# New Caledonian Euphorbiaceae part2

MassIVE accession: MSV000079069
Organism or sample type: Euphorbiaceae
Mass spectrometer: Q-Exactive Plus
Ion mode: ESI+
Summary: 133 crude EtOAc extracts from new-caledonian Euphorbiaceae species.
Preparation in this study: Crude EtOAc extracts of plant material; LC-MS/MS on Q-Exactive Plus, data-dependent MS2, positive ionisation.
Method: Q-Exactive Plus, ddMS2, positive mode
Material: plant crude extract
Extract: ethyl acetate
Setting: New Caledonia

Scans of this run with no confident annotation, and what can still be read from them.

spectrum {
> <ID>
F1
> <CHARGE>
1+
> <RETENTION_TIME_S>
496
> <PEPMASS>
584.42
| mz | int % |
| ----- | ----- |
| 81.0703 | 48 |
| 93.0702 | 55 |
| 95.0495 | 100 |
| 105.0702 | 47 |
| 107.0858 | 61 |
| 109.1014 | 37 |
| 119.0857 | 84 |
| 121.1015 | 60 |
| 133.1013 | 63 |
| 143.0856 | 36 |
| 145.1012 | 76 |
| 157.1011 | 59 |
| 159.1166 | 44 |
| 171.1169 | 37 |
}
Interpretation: Fragments with one fitting formula: 145.1012 C11H13+, 133.1013 C10H13+, 119.0857 C9H11+, 107.0858 C8H11+, 95.0495 C6H7O+.

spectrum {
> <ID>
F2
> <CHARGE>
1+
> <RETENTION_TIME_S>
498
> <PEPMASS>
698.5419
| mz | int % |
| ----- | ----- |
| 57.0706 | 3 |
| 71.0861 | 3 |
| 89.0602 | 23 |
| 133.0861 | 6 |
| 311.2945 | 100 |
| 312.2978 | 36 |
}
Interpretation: Fragments with one fitting formula: 133.0861 C6H13O3+, 89.0602 C4H9O2+.

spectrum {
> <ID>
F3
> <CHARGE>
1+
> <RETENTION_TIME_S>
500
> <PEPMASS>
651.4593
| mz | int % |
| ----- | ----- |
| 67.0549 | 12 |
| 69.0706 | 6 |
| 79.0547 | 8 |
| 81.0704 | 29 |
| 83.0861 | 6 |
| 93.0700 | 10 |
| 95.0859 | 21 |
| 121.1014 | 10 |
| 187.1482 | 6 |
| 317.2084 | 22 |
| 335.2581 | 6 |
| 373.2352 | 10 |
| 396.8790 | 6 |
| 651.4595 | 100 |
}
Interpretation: Fragments with one fitting formula: 95.0859 C7H11+, 93.0700 C7H9+, 81.0704 C6H9+, 79.0547 C6H7+, 67.0549 C5H7+.

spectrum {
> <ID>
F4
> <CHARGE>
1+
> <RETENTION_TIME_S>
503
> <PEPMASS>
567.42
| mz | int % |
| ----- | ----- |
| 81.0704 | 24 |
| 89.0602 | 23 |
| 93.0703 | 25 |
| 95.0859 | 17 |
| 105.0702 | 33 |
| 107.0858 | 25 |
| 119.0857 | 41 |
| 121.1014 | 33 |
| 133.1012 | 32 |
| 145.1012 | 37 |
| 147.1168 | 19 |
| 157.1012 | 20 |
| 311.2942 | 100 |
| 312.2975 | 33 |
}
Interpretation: Fragments with one fitting formula: 145.1012 C11H13+, 133.1012 C10H13+, 119.0857 C9H11+, 107.0858 C8H11+, 105.0702 C8H9+.

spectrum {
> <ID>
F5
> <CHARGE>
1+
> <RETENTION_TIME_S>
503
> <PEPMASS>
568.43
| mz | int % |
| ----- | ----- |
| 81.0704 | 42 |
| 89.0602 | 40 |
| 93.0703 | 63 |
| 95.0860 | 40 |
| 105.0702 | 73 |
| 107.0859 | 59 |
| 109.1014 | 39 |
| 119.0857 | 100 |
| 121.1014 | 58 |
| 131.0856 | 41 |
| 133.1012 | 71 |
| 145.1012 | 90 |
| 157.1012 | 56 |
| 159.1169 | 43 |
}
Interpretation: Fragments with one fitting formula: 145.1012 C11H13+, 133.1012 C10H13+, 119.0857 C9H11+, 105.0702 C8H9+, 93.0703 C7H9+.

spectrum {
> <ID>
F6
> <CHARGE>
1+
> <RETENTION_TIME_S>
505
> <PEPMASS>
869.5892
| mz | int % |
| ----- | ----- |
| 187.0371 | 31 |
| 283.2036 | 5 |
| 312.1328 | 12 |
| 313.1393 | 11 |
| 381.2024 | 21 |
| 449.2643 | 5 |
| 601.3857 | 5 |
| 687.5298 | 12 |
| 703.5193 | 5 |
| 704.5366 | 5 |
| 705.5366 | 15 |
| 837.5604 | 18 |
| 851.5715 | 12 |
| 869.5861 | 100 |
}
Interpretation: Unassigned.

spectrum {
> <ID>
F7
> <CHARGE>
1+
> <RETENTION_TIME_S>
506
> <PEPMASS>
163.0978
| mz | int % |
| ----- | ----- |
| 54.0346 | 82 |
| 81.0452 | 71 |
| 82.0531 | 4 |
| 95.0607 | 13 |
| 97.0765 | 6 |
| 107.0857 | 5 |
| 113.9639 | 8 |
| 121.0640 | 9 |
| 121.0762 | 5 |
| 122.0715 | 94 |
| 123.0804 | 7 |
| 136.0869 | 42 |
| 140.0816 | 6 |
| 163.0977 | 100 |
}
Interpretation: Fragments with one fitting formula: 136.0869 C7H10N3+, 123.0804 C8H11O+, 122.0715 C6H8N3+, 95.0607 C5H7N2+, 81.0452 C4H5N2+.

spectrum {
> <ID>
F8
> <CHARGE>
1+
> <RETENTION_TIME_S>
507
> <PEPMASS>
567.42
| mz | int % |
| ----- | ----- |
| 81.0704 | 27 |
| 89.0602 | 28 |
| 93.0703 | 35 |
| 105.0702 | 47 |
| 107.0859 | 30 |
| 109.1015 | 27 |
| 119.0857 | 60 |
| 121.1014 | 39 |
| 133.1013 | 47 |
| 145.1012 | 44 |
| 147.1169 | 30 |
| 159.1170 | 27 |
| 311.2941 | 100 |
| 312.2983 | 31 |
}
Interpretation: Fragments with one fitting formula: 145.1012 C11H13+, 133.1013 C10H13+, 119.0857 C9H11+, 105.0702 C8H9+, 93.0703 C7H9+.

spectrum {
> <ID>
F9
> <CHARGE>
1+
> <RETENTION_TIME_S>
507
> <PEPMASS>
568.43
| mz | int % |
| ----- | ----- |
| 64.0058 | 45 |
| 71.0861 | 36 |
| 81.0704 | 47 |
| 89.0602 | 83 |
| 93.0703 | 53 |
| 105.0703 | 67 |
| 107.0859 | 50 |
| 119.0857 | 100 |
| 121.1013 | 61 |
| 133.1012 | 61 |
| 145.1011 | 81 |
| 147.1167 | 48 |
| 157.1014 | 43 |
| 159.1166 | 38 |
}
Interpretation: Fragments with one fitting formula: 145.1011 C11H13+, 133.1012 C10H13+, 119.0857 C9H11+, 105.0703 C8H9+, 89.0602 C4H9O2+.

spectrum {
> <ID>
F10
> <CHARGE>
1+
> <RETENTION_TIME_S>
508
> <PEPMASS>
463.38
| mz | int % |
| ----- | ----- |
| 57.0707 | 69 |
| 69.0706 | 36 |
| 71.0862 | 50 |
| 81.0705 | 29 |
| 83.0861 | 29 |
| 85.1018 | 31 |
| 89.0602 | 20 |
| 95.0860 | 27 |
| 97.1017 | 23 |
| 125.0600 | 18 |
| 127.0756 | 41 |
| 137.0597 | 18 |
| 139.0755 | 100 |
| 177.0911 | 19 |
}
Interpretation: Fragments with one fitting formula: 127.0756 C7H11O2+, 85.1018 C6H13+, 83.0861 C6H11+, 71.0862 C5H11+, 69.0706 C5H9+.

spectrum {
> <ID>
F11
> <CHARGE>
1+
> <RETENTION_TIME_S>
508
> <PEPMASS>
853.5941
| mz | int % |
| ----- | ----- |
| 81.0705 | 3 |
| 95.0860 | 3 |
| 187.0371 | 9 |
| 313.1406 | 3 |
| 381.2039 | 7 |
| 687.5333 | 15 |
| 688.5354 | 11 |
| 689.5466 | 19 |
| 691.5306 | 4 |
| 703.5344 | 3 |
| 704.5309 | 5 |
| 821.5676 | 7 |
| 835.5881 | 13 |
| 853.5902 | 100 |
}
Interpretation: Fragments with one fitting formula: 95.0860 C7H11+, 81.0705 C6H9+.

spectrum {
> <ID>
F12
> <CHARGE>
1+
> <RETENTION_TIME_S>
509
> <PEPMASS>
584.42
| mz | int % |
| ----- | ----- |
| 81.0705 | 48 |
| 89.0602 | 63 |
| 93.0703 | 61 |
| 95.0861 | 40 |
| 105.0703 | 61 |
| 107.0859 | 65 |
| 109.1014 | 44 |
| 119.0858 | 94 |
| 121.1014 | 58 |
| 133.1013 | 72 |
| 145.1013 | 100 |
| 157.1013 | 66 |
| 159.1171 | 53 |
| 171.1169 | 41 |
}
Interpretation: Fragments with one fitting formula: 157.1013 C12H13+, 145.1013 C11H13+, 133.1013 C10H13+, 119.0858 C9H11+, 107.0859 C8H11+.

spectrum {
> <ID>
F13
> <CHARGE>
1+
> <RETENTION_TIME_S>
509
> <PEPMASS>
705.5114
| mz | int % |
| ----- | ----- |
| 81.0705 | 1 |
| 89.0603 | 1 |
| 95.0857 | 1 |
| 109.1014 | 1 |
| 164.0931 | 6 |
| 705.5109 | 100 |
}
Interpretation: Fragments with one fitting formula: 164.0931 C7H10N5+, 109.1014 C8H13+, 95.0857 C7H11+, 89.0603 C4H9O2+, 81.0705 C6H9+.

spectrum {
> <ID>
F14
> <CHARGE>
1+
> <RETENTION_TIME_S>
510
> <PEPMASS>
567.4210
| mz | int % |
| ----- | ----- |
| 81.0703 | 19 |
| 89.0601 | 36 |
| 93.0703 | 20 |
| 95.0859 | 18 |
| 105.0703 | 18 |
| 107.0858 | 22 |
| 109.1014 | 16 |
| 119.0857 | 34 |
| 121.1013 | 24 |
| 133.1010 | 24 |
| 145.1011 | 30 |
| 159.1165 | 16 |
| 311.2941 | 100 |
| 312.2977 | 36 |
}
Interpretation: Fragments with one fitting formula: 145.1011 C11H13+, 133.1010 C10H13+, 119.0857 C9H11+, 107.0858 C8H11+, 89.0601 C4H9O2+.

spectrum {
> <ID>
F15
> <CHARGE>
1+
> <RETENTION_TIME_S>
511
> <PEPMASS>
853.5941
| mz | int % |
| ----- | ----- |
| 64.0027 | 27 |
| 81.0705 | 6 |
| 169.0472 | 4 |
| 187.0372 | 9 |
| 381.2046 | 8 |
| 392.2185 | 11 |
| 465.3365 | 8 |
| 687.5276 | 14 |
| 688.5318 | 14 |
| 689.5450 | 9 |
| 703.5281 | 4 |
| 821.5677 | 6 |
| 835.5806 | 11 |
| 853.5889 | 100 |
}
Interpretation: Fragments with one fitting formula: 81.0705 C6H9+.
